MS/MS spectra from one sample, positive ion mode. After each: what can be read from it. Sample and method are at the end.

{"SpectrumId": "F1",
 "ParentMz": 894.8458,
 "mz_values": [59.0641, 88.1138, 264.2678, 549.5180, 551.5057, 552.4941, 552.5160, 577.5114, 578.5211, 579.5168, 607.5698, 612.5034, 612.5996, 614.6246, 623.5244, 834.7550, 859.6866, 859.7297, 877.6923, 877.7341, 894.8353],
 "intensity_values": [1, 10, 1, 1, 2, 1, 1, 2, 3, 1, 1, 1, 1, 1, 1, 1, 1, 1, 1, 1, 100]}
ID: Tentative composition C56H112NO6+. A better scan would help confirm this. Retention 10.6 min.

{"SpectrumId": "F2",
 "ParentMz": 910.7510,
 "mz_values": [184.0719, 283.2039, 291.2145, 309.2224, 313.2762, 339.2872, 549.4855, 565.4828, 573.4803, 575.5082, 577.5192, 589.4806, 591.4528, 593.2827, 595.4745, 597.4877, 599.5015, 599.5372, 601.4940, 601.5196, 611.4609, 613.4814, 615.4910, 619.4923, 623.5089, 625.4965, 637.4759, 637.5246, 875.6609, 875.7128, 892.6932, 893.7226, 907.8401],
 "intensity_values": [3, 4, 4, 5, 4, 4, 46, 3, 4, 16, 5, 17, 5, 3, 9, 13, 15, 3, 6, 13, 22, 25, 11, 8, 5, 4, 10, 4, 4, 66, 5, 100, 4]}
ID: Ion C57H100NO7+, likely [M+NH4]+ of C57H96O7; structure open. Likely class: Glycerolipids. Retention 9.1 min.
Assigned peaks: 893.7226: C57H97O7+ | 875.7128: C57H95O6+ | 619.4923: C38H67O6+ | 613.4814: C39H65O5+ | 601.5196: C39H69O4+ | 599.5015: C39H67O4+ | 597.4877: C39H65O4+ | 589.4806: C37H65O5+ | 577.5192: C37H69O4+ | 549.4855: C35H65O4+ | 339.2872: C21H39O3+ | 309.2224: C22H29O+ | 283.2039: C20H27O+

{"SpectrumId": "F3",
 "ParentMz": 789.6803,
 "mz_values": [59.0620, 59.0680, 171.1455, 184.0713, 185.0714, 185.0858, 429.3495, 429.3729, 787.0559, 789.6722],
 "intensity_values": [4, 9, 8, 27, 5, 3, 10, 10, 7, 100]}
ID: Tentative composition C45H94N2O6P+. Retention 9.1 min.

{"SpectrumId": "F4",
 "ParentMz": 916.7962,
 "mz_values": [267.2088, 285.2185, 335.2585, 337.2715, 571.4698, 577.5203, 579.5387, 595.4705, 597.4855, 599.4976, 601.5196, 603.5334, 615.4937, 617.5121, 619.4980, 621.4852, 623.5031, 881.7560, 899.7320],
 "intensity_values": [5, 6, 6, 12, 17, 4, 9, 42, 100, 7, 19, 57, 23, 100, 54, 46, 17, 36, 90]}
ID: Ion C57H106NO7+, likely [M+NH4]+ of C57H102O7; structure open. Retention 9.6 min.

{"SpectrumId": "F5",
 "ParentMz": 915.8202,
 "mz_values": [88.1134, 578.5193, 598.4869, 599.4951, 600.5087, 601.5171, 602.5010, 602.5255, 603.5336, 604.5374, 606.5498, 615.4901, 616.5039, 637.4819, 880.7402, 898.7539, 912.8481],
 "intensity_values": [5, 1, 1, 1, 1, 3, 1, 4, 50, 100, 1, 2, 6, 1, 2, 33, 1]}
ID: Tentative composition C58H108NO6+. The selected precursor is its M+1 isotope peak. Retention 10.0 min.

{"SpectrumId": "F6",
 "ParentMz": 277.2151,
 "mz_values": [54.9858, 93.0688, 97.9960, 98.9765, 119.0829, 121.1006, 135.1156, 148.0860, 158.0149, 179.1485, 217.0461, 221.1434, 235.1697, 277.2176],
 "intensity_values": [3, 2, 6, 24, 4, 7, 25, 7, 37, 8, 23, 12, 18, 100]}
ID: Low-mass fragments fit 121.1006 C9H13+. Retention 9.5 min.

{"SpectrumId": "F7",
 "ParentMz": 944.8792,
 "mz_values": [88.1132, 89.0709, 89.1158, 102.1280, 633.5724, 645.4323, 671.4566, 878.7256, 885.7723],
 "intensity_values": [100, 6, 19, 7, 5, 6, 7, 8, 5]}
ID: Low-mass fragments fit 102.1280 C6H16N+, 89.0709 C3H9N2O+. Retention 10.2 min.

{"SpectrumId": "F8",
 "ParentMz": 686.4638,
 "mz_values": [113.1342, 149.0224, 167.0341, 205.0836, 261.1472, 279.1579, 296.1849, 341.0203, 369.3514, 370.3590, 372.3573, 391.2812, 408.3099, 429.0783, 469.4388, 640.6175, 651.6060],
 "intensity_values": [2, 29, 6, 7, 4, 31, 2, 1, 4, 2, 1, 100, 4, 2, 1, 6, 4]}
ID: Tentative composition C40H64NO8+. Another ion of the same compound would help confirm this. Retention 9.2 min.

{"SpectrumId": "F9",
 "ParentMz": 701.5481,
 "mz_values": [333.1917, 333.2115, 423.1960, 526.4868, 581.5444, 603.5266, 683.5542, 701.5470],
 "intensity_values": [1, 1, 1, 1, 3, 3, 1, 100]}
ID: Tentative composition C45H74NaO4+. Another ion of the same compound would help confirm this. Retention 9.3 min.

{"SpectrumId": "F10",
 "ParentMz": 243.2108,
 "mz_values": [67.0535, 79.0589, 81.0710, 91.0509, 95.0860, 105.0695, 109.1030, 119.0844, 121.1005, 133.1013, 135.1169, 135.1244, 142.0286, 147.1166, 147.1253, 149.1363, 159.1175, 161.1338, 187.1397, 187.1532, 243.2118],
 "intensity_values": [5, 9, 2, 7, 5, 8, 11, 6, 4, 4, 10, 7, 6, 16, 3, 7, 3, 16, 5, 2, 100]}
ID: Ion formula C18H27+; adduct and structure open. A better scan would help confirm this. Retention 10.7 min.

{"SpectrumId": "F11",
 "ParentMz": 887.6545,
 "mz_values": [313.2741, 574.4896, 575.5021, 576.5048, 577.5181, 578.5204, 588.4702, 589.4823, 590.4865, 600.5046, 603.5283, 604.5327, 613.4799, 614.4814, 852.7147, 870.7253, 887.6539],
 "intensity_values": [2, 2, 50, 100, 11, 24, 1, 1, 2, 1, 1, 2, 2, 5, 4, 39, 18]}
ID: Tentative composition C55H92KO6+. Another ion of the same compound would help confirm this. Retention 9.8 min.
Assigned peaks: 887.6539: C55H92KO6+ (precursor) | 578.5204: C39H71K+• | 577.5181: C37H69O4+ | 576.5048: C39H69K+• | 575.5021: C37H67O4+

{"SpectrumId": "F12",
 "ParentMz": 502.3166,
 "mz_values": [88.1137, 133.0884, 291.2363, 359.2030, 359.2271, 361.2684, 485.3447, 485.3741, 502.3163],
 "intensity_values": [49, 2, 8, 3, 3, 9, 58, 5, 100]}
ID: Tentative composition C29H44NO6+. The call may need more than this one scan. Retention 10.5 min.

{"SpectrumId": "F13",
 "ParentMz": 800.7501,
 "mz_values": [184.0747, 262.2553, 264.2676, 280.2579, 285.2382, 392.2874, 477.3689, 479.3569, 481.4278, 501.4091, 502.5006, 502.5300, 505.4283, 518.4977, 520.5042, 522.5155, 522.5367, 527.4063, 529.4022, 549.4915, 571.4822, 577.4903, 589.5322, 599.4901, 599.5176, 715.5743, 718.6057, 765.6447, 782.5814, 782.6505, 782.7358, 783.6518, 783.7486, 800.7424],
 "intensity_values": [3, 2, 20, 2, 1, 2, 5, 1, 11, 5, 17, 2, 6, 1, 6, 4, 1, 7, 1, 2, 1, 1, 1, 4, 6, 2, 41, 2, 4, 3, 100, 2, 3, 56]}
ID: Ion C52H98NO4+, likely [M+H]+ of C52H97NO4; structure open. A better scan would help confirm this. Retention 9.4 min.
Chance of each structure for C52H97NO4 [M+H]+: 6% CCCCCC=CCC=CCCCCCCCC(=O)OCC(NC(=O)CCCCCCCCCCCCCCC)C(O)C=CCCCCCCCCCCCCC (in silico) | 94% something else
Assigned peaks: 800.7424: C52H98NO4+ (precursor) | 782.7358: C52H96NO3+ | 264.2676: C18H34N+

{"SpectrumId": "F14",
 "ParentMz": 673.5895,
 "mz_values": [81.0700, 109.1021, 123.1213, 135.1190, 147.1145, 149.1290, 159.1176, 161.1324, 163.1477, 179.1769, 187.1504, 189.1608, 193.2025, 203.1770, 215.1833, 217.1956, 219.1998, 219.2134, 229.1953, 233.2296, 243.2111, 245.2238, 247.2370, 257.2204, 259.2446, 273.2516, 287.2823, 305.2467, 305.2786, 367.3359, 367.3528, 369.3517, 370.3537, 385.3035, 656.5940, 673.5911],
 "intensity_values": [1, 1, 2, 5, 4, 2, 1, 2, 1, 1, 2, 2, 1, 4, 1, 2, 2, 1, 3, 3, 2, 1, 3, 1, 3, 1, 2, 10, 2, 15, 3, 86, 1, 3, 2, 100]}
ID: Ranked ion formulas (unconfirmed): C45H78NaO2+, score 0.09. Retention 9.4 min.

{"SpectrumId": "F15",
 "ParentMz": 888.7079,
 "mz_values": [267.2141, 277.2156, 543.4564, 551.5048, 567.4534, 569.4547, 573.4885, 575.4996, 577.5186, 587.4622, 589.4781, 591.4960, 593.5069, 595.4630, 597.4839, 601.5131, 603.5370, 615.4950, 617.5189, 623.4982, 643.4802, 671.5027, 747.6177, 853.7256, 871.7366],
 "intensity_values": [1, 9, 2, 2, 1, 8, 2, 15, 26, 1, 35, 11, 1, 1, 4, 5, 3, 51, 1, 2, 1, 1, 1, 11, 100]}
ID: Ion formula C57H94NO6+; adduct and structure open. Retention 9.5 min.

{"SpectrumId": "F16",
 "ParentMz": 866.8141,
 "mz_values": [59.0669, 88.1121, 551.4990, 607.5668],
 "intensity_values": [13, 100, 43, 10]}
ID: Tentative composition C54H108NO6+. Likely class: Glycerolipids. Retention 10.3 min.
Assigned peaks: 607.5668: C39H75O4+

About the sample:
Run type: pooled QC
Method: positive mode QTOF
Data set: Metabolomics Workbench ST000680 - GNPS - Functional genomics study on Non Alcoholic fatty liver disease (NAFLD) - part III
